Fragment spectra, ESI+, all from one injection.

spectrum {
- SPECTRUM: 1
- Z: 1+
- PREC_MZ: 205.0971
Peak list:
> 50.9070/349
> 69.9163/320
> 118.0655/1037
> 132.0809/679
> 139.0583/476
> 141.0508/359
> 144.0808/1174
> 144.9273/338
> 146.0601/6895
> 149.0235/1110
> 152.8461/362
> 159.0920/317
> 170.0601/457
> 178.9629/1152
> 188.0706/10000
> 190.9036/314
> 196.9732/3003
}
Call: Likely Tryptophan, NC(Cc1c[nH]c2ccccc12)C(=O)O (C11H12N2O2, [M+H]+). Class: Indoles and derivatives. Retention 515 s. CE 35.
Fragment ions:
- 188.0706: C11H10NO2+ (NH3 lost)
- 170.0601: C11H8NO+ (H2O + NH3 lost)
- 146.0601: C9H8NO+ (C2H5NO lost)
- 144.0808: C10H10N+ (CH3NO2 lost)
- 132.0809: C9H10N+ (*Cc1c[nH]c2ccccc12)
- 118.0655: C8H8N+ (*c1c[nH]c2ccccc12)
Possible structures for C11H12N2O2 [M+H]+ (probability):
- Tryptophan, NC(Cc1c[nH]c2ccccc12)C(=O)O: 81%
- not listed: 19%

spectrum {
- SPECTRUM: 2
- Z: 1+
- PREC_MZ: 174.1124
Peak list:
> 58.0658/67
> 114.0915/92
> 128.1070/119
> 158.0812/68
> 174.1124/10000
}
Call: C8H16NO3+; most likely C8H15NO3 as [M+H]+. No structure assigned. Retention 516 s. CE 35.
Fragment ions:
- 174.1124: C8H16NO3+ precursor
- 158.0812: C7H12NO3+ (CH4 lost)
- 128.1070: C7H14NO+ (CH2O2 lost)
- 114.0915: C6H12NO+ (C2H4O2 lost)
- 58.0658: C3H8N+

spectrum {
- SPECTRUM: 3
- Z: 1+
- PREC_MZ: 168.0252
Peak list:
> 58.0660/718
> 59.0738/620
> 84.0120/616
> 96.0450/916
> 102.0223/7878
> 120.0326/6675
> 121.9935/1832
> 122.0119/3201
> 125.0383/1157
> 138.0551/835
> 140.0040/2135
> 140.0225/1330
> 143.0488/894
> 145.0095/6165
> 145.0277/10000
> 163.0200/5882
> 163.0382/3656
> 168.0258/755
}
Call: Not annotated. The spectrum may be mixed. Retention 517 s. CE 35.

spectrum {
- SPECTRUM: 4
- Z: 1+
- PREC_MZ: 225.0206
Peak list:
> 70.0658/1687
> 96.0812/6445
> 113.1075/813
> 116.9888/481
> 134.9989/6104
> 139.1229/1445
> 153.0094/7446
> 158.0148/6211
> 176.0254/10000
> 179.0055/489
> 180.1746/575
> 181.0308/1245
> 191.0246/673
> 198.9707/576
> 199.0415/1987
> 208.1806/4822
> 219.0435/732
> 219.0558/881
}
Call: Neutral losses: CO2 to 181.0308. Retention 519 s. CE 35.

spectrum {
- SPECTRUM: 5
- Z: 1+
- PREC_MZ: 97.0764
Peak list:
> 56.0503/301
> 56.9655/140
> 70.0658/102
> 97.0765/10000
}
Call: Tentative composition C5H9N2+. Retention 522 s. CE 35.
Fragment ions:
- 97.0765: C5H9N2+ precursor
- 70.0658: C4H8N+ (HCN lost)
- 56.0503: C3H6N+ (C2H3N lost)

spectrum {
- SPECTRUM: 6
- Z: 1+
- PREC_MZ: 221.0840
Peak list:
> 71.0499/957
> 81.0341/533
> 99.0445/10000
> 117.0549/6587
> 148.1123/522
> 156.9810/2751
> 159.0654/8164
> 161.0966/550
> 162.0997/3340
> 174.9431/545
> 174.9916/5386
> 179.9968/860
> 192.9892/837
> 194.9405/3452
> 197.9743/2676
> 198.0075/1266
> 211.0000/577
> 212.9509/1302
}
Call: Tentative composition C9H17O4S+. The call may need more than this one scan. The spectrum may be mixed. Retention 523 s. CE 35.
Fragment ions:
- 159.0654: C7H11O4+ (C2H6S lost)
- 117.0549: C5H9O3+
- 99.0445: C5H7O2+
- 81.0341: C5H5O+
- 71.0499: C4H7O+
Possible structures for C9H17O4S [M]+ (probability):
- CC(=O)OC(CC[S+](C)C)CC(=O)O (in silico): 6%
- CC(=O)OCC(C[S+](C)C)OC(C)=O (in silico): 3%
- COC(=O)CC(C[S+](C)C)OC(C)=O (in silico): 3%
- not listed: 88%

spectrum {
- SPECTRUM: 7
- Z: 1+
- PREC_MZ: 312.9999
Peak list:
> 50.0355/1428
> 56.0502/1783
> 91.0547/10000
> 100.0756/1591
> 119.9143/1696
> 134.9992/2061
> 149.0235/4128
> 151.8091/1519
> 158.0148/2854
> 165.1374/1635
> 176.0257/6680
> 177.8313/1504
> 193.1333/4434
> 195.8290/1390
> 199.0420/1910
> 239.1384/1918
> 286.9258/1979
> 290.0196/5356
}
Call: By mass alone: 100.0756 C5H10NO+, 91.0547 C7H7+. Commonly read as 91.0547 (benzyl or tropylium), though other structures fit. Retention 524 s. CE 35.

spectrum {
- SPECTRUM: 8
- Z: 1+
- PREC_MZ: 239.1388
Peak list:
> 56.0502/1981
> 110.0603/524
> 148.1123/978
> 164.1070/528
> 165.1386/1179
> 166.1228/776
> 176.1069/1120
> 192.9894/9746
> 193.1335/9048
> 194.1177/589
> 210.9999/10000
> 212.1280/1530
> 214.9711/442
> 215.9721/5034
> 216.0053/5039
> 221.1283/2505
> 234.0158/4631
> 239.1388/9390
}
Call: Tentative composition C12H19N2O3+. Some main peaks are unassigned, so the spectrum may be mixed. The spectrum may be mixed. Retention 525 s. CE 35.

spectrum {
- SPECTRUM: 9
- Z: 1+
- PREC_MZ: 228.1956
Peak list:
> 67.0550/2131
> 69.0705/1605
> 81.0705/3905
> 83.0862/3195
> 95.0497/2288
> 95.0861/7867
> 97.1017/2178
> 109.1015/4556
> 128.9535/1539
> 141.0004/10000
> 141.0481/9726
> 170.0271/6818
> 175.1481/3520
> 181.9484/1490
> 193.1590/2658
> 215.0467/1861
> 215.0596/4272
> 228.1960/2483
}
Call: Ion formula C13H26NO2+; adduct and structure open. Retention 526 s. CE 35.

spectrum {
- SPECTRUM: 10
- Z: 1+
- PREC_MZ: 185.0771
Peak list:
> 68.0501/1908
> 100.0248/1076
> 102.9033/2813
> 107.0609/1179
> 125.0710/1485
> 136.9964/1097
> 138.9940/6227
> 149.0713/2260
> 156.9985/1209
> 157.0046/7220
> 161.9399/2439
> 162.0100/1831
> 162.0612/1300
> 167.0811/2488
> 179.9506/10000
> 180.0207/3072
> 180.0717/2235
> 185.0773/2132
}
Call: No confident match or formula. Retention 529 s. CE 35.

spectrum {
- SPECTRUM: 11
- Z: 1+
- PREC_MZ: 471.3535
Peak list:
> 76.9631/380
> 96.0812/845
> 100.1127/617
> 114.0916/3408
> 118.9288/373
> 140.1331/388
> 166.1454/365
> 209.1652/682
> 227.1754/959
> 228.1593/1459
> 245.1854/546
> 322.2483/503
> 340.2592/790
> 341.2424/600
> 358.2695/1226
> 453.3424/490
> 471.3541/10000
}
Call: Likely NCCCCCC(=O)NCCCCCC(=O)NCCCCCC(=O)NCCCCCC(=O)O (C24H46N4O5, [M+H]+). Class: Fatty Acyls. Retention 532 s. CE 35.
Fragment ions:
- 471.3541: C24H47N4O5+ precursor
- 340.2592: C18H34N3O3+ (*C(=O)CCCCCNC(=O)CCCCCNC(=O)CCCCCN)
- 228.1593: C12H22NO3+ (*CCCCCC(=O)NCCCCCC(=O)O)
- 227.1754: C12H23N2O2+ (*C(=O)CCCCCNC(=O)CCCCCN)
- 209.1652: C12H21N2O+
- 114.0916: C6H12NO+ (*C(=O)CCCCCN)
- 100.1127: C6H14N+
- 96.0812: C6H10N+
Possible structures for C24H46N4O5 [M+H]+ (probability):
- NCCCCCC(=O)NCCCCCC(=O)NCCCCCC(=O)NCCCCCC(=O)O: 75%
- not listed: 25%

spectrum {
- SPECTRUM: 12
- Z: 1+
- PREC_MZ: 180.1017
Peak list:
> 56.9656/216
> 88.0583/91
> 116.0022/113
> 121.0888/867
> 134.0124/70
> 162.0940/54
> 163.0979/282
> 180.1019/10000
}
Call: Tentative composition C10H14NO2+. Retention 539 s. CE 35.
Fragment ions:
- 180.1019: C10H14NO2+ precursor
- 121.0888: C8H11N+•

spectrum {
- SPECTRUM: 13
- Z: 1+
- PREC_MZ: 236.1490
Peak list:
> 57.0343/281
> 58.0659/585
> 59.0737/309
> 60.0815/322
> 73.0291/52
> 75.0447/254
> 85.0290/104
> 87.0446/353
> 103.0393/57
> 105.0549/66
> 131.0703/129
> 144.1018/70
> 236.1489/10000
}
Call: Likely C[N+](C)(C)C(CCOCC(O)CO)C(=O)[O-] (C10H21NO5, [M+H]+). Class: Carboxylic acids and derivatives. Retention 541 s. CE 35.
Fragment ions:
- 236.1489: C10H22NO5+ precursor
- 144.1018: C7H14NO2+ (*CCC(C(=O)[O-])[N+](C)(C)C)
- 131.0703: C6H11O3+
- 105.0549: C4H9O3+ (*COCC(O)CO)
- 103.0393: C4H7O3+
- 87.0446: C4H7O2+
- 85.0290: C4H5O2+
- 75.0447: C3H7O2+
- 73.0291: C3H5O2+
- 60.0815: C3H10N+ protonated trimethylamine
- 58.0659: C3H8N+
- 57.0343: C3H5O+
Possible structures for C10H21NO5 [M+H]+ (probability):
- C[N+](C)(C)C(CCOCC(O)CO)C(=O)[O-]: 76%
- not listed: 24%

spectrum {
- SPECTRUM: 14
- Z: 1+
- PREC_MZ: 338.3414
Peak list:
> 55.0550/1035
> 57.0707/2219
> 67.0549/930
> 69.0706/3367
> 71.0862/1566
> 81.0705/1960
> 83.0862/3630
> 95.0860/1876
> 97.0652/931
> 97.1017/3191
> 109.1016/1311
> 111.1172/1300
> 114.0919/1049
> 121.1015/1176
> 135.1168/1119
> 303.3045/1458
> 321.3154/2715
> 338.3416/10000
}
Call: C22H44NO+; most likely C22H43NO as [M+H]+. No structure assigned. Class: Fatty Acyls. Retention 541 s. CE 35.
Fragment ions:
- 338.3416: C22H44NO+ precursor
- 321.3154: C22H41O+ (NH3 lost)
- 303.3045: C22H39+ (H2O + NH3 lost)
- 135.1168: C10H15+
- 121.1015: C9H13+
- 114.0919: C6H12NO+
- 111.1172: C8H15+
- 109.1016: C8H13+
- 97.1017: C7H13+
- 97.0652: C6H9O+
- 95.0860: C7H11+
- 83.0862: C6H11+
- 81.0705: C6H9+
- 71.0862: C5H11+
- 69.0706: C5H9+
- 67.0549: C5H7+
- 57.0707: C4H9+
- 55.0550: C4H7+

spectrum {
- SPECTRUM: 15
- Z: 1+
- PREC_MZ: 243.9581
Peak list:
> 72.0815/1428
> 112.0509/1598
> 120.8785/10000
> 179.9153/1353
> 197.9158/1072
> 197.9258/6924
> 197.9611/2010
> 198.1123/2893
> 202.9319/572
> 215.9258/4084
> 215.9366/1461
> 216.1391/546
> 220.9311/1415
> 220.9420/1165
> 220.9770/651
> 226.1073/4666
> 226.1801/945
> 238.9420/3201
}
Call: Reads as inorganic or metal-containing ion. Retention 544 s. CE 35.

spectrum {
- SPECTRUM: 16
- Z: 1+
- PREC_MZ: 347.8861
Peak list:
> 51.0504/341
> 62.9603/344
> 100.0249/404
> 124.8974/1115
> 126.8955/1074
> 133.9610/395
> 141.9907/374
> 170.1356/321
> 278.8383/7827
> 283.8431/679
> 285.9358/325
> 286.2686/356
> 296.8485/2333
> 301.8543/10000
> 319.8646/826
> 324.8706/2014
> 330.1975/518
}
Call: Reads as inorganic or metal-containing ion. Retention 546 s. CE 35.

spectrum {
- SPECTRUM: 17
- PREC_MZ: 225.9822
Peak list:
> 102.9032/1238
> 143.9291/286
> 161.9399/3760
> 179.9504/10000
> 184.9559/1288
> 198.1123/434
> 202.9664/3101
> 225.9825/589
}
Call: Reads as inorganic or metal-containing ion. Retention 549 s. CE 35.

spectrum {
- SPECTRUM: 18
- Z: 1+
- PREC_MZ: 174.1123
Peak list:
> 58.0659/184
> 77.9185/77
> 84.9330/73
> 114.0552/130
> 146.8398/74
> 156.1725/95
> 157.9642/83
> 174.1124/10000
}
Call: Tentative composition C8H16NO3+. Retention 555 s. CE 35.

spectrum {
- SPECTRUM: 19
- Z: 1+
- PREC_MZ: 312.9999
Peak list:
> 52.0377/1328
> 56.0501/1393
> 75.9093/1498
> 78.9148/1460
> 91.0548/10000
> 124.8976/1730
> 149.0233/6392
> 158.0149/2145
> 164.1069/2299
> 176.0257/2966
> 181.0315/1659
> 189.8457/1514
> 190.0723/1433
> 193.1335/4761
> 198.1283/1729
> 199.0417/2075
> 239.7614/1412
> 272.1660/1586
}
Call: By mass alone: 149.0233 C8H5O3+, 91.0548 C7H7+. Commonly read as 149.0233 (phthalate), 91.0548 (benzyl or tropylium), though other structures fit. Retention 556 s. CE 35.

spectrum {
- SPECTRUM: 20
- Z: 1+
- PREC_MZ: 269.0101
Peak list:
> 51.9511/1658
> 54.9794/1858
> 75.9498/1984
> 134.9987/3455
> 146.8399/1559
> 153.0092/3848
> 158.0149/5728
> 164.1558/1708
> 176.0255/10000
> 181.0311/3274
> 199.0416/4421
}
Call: Reads as metal adduct ion. Retention 561 s. CE 35.

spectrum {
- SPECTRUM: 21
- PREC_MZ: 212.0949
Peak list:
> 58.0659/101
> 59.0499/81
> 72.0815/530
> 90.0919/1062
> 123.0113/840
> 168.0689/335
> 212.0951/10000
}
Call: Ion formula C7H18NO4S+; adduct and structure open. Class: Organic sulfonic acids and derivatives. Retention 562 s. CE 35.
Fragment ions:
- 212.0951: C7H18NO4S+ precursor
- 168.0689: C5H14NO3S+ (C2H4O lost)
- 123.0113: C3H7O3S+ (C4H11NO lost)
- 90.0919: C4H12NO+
- 72.0815: C4H10N+
- 59.0499: C3H7O+
- 58.0659: C3H8N+
Possible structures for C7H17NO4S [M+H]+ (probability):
- C[N+](C)(CCO)CCCS(=O)(=O)[O-]: 30%
- not listed: 70%

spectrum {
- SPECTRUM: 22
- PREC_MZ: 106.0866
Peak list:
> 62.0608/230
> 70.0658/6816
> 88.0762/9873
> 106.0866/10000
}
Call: Likely Diethanolamine, OCCNCCO (C4H11NO2, [M+H]+). Class: Organonitrogen compounds. Retention 568 s. CE 35.
Fragment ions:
- 106.0866: C4H12NO2+ precursor
- 88.0762: C4H10NO+ (H2O lost)
- 70.0658: C4H8N+ (2 H2O lost)
Possible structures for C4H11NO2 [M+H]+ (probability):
- Diethanolamine, OCCNCCO: 87%
- not listed: 13%

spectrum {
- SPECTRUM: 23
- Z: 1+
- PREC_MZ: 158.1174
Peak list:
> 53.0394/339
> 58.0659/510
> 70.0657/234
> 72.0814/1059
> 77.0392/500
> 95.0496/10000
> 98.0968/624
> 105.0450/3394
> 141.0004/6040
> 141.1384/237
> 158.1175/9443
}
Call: C8H16NO2+; most likely C8H15NO2 as [M+H]+. No structure assigned. The spectrum may be mixed. Retention 570 s. CE 35.
Fragment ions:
- 158.1175: C8H16NO2+ precursor
- 98.0968: C6H12N+ (C2H4O2 lost)
- 95.0496: C6H7O+ (C2H9NO lost)
- 77.0392: C6H5+ (C2H11NO2 lost)
- 72.0814: C4H10N+ (C4H6O2 lost)
- 58.0659: C3H8N+

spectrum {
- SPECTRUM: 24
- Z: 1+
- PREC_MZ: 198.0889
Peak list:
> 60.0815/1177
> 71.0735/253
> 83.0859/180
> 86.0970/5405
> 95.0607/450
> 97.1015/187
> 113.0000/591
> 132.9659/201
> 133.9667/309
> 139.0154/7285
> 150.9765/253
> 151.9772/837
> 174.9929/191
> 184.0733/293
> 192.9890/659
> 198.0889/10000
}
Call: Ion formula C6H17NO4P+; adduct and structure open. Retention 577 s. CE 35.
Fragment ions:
- 198.0889: C6H17NO4P+ precursor
- 184.0733: C5H15NO4P+ (CH2 lost)
- 139.0154: C3H8O4P+ (C3H9N lost)
- 113.0000: CH6O4P+ (C5H11N lost)
- 86.0970: C5H12N+
- 60.0815: C3H10N+
Possible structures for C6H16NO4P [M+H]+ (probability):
- 2-[hydroxy(methoxy)phosphoryl]oxyethyl-trimethylazanium, COP(=O)([O-])OCC[N+](C)(C)C: 30%
- not listed: 70%

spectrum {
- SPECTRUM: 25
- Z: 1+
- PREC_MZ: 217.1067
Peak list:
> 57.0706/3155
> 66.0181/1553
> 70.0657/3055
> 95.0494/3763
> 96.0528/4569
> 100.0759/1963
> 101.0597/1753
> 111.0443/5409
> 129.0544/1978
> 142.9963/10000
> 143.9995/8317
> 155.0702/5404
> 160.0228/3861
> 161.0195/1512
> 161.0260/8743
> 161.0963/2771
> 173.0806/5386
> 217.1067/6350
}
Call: By mass alone: 155.0702 C8H11O3+, 111.0443 C6H7O2+, 101.0597 C5H9O2+, 100.0759 C5H10NO+, 95.0494 C6H7O+, 70.0657 C4H8N+. Commonly read as 70.0657 (proline immonium), though other structures fit. Retention 577 s. CE 35.

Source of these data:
MS platform: Q Exactive
Preparation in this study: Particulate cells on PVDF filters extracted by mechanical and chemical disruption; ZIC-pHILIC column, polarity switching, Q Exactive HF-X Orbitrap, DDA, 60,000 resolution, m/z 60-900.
Run details: run type: pooled QC; method: HILIC positive mode DDA; chromatography: HILIC; SeQuant ZIC- pHILIC (150 x 2.1mm,5um); material: Marine particulate matter
Study: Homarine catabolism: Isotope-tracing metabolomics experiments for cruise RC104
